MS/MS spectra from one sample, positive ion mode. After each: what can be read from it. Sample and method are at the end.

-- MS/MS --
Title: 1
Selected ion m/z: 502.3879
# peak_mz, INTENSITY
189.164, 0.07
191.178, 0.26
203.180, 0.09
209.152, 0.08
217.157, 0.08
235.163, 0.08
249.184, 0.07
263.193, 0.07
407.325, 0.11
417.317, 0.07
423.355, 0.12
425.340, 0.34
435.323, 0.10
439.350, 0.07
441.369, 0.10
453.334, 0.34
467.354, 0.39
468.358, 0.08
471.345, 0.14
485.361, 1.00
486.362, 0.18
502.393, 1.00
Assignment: Precursor loses NH3 to 485.361, CH5N to 471.345. Elutes at 13.1 min.

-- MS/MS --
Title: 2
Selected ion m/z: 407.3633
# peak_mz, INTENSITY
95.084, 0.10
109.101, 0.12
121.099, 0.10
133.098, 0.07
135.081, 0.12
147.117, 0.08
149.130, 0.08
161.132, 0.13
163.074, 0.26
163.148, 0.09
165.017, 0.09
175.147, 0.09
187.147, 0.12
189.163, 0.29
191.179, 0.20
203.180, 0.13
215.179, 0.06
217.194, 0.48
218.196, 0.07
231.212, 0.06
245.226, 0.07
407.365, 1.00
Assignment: By mass alone: 161.132 C12H17+, 109.101 C8H13+, 95.084 C7H11+. Elutes at 13.2 min.

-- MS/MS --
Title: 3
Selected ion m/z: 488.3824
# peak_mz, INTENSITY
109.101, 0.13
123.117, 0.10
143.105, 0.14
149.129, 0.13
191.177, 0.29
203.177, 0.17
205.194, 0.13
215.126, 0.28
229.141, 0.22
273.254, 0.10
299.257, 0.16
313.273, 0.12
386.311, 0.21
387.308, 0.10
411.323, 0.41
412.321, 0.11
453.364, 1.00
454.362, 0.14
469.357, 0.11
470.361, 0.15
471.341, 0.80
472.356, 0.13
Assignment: By mass alone: 123.117 C9H15+, 109.101 C8H13+. Elutes at 13.2 min.

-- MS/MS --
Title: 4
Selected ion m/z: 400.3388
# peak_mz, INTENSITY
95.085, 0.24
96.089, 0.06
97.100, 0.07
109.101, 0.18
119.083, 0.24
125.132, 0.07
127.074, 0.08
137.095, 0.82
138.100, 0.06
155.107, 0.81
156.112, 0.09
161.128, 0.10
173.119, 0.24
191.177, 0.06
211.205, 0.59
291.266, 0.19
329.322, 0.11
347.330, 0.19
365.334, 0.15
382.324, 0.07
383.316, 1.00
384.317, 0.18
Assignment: By mass alone: 137.095 C9H13O+, 125.132 C9H17+, 109.101 C8H13+, 97.100 C7H13+, 95.085 C7H11+. Elutes at 13.2 min.

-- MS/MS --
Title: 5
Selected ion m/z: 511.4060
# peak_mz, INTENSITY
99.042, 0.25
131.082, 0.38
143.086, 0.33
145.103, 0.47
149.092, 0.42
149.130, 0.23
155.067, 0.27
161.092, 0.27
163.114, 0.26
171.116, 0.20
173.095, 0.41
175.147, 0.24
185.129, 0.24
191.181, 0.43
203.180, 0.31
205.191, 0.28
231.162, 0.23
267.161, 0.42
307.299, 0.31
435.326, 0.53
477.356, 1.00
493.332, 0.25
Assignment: By mass alone: 171.116 C13H15+. Elutes at 13.2 min.

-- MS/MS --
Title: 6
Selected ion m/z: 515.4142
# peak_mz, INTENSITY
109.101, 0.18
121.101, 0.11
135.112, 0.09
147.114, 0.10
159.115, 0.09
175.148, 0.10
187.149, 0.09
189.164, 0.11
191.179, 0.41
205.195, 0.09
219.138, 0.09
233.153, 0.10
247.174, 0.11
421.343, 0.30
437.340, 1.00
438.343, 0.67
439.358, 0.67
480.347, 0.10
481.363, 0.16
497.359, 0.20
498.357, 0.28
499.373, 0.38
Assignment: By mass alone: 135.112 C5H15N2O2+. Elutes at 13.2 min.

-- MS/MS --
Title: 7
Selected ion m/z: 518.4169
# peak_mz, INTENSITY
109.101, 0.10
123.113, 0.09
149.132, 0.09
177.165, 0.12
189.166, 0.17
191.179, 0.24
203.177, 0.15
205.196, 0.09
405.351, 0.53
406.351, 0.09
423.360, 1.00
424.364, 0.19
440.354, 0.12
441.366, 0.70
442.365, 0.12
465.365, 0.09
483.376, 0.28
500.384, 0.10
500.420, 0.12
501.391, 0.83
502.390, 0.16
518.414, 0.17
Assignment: Precursor loses NH3 to 501.391. The ion is C32H56NO4+. This scan alone may not settle the call. Elutes at 13.2 min.

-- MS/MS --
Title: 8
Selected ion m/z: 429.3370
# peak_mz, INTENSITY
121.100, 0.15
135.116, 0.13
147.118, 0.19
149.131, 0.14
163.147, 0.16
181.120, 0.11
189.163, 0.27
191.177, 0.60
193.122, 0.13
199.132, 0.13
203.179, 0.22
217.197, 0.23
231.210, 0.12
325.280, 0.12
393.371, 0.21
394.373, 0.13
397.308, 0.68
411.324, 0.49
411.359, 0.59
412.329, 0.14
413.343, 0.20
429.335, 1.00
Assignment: By mass alone: 163.147 C12H19+, 135.116 C10H15+. Elutes at 13.3 min.

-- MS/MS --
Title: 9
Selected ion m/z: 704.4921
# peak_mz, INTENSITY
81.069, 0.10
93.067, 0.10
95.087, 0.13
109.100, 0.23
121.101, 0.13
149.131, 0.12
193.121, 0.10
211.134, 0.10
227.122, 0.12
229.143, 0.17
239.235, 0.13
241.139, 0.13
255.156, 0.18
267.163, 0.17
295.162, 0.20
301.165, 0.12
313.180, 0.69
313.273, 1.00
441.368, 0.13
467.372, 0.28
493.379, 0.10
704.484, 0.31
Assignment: By mass alone: 81.069 C6H9+. Elutes at 13.3 min.

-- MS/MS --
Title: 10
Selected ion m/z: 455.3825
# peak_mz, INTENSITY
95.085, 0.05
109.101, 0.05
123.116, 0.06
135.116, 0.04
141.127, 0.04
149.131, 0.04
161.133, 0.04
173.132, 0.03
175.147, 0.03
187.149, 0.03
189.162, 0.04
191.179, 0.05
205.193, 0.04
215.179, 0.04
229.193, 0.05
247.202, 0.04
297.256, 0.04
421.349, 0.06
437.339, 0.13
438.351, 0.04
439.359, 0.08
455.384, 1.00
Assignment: By mass alone: 141.127 C9H17O+, 135.116 C10H15+, 123.116 C9H15+, 109.101 C8H13+, 95.085 C7H11+. Elutes at 13.4 min.

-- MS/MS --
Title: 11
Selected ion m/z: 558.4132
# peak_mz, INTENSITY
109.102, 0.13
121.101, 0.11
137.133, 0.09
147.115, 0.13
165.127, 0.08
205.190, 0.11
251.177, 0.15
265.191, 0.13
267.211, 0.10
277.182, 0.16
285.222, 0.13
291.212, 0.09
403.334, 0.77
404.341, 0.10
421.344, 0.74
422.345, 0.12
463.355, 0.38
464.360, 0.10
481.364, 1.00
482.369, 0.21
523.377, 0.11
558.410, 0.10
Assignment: Precursor loses H2O + NH3 to 523.377. Elutes at 13.4 min.

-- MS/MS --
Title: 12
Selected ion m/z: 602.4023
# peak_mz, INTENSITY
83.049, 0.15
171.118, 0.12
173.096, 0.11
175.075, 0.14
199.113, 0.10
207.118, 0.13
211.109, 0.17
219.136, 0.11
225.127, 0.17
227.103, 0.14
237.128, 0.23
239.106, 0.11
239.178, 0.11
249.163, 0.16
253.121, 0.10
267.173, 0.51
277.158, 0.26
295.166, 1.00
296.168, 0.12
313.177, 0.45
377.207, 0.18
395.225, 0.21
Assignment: Tentative composition C35H56NO7+. Elutes at 13.4 min.

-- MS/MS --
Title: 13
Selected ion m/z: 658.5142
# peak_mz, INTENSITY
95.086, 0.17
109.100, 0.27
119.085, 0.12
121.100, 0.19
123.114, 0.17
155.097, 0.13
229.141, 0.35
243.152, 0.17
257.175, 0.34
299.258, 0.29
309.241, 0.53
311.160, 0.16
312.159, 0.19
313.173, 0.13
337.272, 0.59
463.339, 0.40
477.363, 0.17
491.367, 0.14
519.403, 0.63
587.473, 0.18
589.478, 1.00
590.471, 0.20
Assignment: By mass alone: 119.085 C9H11+, 109.100 C8H13+. Elutes at 13.4 min.

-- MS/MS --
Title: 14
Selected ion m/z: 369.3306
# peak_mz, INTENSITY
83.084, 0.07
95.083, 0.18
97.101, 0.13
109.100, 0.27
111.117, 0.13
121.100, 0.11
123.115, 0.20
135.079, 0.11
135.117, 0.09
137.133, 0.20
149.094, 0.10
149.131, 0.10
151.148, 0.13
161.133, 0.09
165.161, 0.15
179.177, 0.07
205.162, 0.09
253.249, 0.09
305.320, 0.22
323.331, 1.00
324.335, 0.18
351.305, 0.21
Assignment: By mass alone: 151.148 C11H19+, 111.117 C8H15+, 97.101 C7H13+, 83.084 C6H11+. Elutes at 13.4 min.

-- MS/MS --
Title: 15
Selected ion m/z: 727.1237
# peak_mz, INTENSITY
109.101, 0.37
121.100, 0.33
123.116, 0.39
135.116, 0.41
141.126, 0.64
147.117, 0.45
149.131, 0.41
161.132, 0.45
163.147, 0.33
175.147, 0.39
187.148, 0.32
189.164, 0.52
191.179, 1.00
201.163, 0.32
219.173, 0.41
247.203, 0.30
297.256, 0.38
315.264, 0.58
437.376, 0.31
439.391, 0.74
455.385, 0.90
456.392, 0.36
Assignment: By mass alone: 163.147 C12H19+, 161.132 C12H17+, 135.116 C10H15+, 123.116 C9H15+, 109.101 C8H13+. Elutes at 13.5 min.

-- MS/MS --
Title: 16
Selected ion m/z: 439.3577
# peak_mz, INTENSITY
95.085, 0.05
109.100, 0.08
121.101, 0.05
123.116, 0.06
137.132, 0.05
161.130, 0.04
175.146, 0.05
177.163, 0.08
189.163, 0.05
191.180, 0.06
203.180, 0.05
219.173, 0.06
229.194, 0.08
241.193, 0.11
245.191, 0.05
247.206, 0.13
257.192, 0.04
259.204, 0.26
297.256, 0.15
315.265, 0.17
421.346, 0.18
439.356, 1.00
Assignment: Precursor loses H2O to 421.346. By mass alone: 137.132 C10H17+, 123.116 C9H15+, 109.100 C8H13+, 95.085 C7H11+. Formula candidates: C27H51O2S+ (score 0.58, explains 56%). Elutes at 13.5 min.

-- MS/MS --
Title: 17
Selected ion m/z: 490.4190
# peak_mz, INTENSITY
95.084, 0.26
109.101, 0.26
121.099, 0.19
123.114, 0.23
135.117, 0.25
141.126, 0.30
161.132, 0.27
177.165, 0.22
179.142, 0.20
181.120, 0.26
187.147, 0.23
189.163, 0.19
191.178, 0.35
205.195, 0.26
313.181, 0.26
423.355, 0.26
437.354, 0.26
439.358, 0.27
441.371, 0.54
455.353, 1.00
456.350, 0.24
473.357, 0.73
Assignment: By mass alone: 135.117 C10H15+, 109.101 C8H13+. Elutes at 13.5 min.

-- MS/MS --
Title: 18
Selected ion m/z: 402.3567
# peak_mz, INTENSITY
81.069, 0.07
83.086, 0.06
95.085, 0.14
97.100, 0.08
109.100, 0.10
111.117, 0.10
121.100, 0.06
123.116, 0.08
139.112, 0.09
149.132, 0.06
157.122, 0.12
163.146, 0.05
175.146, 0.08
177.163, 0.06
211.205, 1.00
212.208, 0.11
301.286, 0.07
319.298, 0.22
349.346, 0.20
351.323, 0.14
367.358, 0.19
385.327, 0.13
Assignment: Tentatively 3-hydroxy nonanoic acid-C14:0, CCCCCCCCCCCCCC(=O)OC(CCCCCC)CC(=O)O or a related isomer (C23H44O4, [M+NH4]+). Elutes at 13.5 min.
Structure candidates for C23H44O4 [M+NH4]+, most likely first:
  3-hydroxy nonanoic acid-C14:0, CCCCCCCCCCCCCC(=O)OC(CCCCCC)CC(=O)O 21%
  5-tetradecanoyloxynonanoic acid, CCCCCCCCCCCCCC(=O)OC(CCCC)CCCC(=O)O 6%
  9-butanoyloxynonadecanoic acid, CCCCCCCCCCC(CCCCCCCC(=O)O)OC(=O)CCC 4%
  9-hexanoyloxyheptadecanoic acid, CCCCCCCCC(CCCCCCCC(=O)O)OC(=O)CCCCC 4%
  something else 65%

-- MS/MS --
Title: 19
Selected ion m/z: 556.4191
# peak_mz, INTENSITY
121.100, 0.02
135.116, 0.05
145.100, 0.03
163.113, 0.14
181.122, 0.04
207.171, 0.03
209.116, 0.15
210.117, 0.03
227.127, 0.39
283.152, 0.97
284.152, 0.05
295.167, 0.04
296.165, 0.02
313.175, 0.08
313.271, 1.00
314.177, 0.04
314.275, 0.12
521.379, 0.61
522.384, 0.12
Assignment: Tentative composition C31H58NO7+. Elutes at 13.5 min.

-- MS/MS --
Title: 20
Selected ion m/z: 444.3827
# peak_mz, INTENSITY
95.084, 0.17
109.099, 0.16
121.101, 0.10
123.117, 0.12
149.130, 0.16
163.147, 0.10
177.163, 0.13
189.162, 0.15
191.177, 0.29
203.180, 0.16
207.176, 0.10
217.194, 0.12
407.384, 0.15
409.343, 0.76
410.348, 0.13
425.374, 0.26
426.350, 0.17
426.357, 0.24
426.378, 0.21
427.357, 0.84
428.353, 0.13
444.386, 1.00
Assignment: By mass alone: 163.147 C12H19+. Elutes at 13.5 min.

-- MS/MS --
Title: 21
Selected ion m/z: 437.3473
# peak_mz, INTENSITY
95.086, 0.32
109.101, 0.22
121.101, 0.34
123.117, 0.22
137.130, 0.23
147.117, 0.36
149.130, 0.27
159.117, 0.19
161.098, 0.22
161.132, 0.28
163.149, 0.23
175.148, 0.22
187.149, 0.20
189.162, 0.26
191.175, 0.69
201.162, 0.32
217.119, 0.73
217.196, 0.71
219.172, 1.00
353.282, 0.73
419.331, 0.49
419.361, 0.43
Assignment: Unknown. Elutes at 13.5 min.

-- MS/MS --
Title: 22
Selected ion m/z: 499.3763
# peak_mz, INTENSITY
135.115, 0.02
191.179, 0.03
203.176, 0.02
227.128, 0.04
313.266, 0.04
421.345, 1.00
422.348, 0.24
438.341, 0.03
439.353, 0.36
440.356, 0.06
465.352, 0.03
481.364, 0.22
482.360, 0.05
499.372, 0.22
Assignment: Precursor loses H2O to 481.364, C2H4O2 to 439.353. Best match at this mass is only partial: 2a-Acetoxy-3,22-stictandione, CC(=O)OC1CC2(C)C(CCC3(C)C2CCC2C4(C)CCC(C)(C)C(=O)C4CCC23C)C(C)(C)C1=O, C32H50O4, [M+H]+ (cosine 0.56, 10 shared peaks). Elutes at 13.6 min.

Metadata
Organism: Euphorbia abdelkuri
Acquired on: maXis
Study design: Pooled ethyl acetate extracts of 43 Euphorbia species from a botanical garden greenhouse were profiled by LC-MS/MS to compare specialized metabolite diversity across species and subgeneric clades. The design is a species survey with one pooled extract per species.
Setting: botanical garden greenhouse
Extract: ethyl acetate then acetonitrile
Method: LC-MS/MS reverse phase C18, ESI positive, qTOF maXis II
Material: whole plant, pooled specimens
Data set: Metabolomic profiles of 43 Euphorbia species
MassIVE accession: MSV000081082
